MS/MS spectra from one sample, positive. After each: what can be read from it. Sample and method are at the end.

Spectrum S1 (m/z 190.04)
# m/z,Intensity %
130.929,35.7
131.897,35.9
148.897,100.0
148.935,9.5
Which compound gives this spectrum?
Likely inorganic or metal-containing ion. Retention 389 s.

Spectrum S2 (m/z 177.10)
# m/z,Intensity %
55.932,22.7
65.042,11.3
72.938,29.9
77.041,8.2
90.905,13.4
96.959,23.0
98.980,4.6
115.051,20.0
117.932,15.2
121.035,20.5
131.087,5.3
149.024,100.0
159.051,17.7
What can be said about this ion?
Likely inorganic or metal-containing ion. This scan alone may not settle the call. Retention 390 s.

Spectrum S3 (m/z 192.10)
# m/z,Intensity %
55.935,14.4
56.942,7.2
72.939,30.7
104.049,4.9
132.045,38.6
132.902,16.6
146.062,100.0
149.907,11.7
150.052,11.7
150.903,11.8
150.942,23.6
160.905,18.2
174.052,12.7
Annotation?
Likely inorganic or metal-containing ion. This scan alone may not settle the call. Retention 389 s.

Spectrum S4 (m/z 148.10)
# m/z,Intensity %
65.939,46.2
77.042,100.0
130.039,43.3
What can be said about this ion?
Likely inorganic or metal-containing ion. This scan alone may not settle the call. Retention 389 s.

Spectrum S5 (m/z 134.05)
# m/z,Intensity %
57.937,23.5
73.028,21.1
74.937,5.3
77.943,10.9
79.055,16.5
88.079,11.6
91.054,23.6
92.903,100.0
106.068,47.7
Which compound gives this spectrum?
Likely inorganic or metal-containing ion. This scan alone may not settle the call. Retention 389 s.

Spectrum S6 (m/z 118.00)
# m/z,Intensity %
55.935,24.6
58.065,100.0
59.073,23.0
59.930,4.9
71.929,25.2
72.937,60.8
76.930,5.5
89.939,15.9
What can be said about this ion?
Likely inorganic or metal-containing ion. Retention 390 s.

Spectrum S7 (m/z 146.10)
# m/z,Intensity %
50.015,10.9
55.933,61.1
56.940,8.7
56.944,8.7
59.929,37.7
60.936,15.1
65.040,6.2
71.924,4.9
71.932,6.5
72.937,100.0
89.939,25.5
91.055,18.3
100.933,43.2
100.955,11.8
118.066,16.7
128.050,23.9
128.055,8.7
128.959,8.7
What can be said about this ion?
Likely inorganic or metal-containing ion. Retention 390 s.

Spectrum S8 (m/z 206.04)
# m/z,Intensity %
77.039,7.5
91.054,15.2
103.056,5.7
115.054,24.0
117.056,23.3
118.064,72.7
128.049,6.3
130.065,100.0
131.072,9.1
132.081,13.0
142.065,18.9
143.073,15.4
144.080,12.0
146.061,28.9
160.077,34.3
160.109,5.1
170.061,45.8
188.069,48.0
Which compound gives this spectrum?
Low-mass fragments fit 130.065 C9H8N+, 115.054 C9H7+, 77.039 C6H5+. No confident formula. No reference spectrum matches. Retention 389 s.

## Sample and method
Source: Mus musculus
Mass spectrometer: ABI Sciex 5600 TripleTOF
This injection: genotype: Ahr knockout (Ahr-/-); material: serum; treatment: none (chow diet); chromatography: Reversed phase; ACQUITY UPLC BEH C18 (100 x 2.1mm,1.7um)
Study: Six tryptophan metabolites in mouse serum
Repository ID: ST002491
